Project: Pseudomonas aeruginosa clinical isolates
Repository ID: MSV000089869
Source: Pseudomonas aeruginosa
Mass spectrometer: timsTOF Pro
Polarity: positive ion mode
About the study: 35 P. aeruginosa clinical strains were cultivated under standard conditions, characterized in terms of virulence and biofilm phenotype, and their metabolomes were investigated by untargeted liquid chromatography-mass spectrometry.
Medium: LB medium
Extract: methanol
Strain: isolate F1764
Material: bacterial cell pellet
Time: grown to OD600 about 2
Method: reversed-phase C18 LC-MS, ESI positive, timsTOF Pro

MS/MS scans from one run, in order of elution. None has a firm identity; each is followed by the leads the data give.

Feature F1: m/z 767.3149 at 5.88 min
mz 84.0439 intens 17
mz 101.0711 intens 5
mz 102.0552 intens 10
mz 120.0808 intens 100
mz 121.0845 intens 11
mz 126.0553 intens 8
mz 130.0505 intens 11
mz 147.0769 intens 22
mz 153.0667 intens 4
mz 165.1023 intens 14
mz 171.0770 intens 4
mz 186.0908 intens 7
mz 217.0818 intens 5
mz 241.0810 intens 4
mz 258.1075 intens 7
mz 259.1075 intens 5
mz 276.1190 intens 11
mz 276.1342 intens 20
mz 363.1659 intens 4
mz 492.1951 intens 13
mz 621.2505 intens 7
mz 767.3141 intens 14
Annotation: Ion C32H47N8O14+, likely [M+H]+ of C32H46N8O14; structure open. A better scan would help confirm this. Estimated probability 0.72.
Peaks:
- 767.3141 C32H47N8O14+ (precursor)
- 276.1342 C14H18N3O3+
- 259.1075 C14H15N2O3+
- 217.0818 C8H13N2O5+
- 186.0908 C12H12NO+
- 165.1023 C9H13N2O+
- 153.0667 C7H9N2O2+
- 147.0769 C5H11N2O3+
- 130.0505 C5H8NO3+
- 126.0553 C6H8NO2+
- 120.0808 C8H10N+
- 102.0552 C4H8NO2+
- 101.0711 C4H9N2O+
- 84.0439 C4H6NO+
Candidates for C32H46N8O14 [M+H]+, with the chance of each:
- NC(=O)CCC(NC(=O)C(CCC(=O)O)NC(=O)C(CCC(=O)O)NC(=O)C(CO)NC(=O)C(CCC(N)=O)NC(=O)C(N)Cc1ccccc1)C(=O)O (35%)
- something else (65%)

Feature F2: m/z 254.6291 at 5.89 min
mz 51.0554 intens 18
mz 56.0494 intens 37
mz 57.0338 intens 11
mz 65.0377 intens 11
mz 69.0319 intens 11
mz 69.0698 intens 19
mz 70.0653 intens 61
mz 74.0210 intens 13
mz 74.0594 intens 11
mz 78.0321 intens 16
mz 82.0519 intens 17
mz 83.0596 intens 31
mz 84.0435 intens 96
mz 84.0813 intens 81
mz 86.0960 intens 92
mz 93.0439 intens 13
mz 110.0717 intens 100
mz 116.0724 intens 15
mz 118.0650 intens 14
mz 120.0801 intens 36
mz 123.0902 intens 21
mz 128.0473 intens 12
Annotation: No confident match or formula.

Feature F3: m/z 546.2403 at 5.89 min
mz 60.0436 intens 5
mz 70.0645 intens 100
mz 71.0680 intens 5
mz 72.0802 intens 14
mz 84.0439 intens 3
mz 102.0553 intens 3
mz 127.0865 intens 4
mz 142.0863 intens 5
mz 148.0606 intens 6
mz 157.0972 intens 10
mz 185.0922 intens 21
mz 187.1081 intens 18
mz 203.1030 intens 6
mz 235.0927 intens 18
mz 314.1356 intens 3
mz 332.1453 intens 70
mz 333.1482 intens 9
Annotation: Ion C22H36N5O11+, likely [M+H]+ of C22H35N5O11; structure open. Class: Polypeptides. A better scan would help confirm this. Estimated probability 0.92.
Peaks:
- 332.1453 C13H22N3O7+
- 235.0927 C8H15N2O6+
- 203.1030 C8H15N2O4+
- 187.1081 C8H15N2O3+
- 185.0922 C8H13N2O3+
- 157.0972 C7H13N2O2+
- 148.0606 C5H10NO4+
- 142.0863 C7H12NO2+
- 72.0802 C4H10N+
- 70.0645 C4H8N+
- 60.0436 C2H6NO+
Candidates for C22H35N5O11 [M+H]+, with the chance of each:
- CC(C)C(NC(=O)C(N)CC(=O)O)C(=O)N1CCCC1C(=O)NC(CO)C(=O)NC(CCC(=O)O)C(=O)O (in silico) (19%)
- something else (81%)
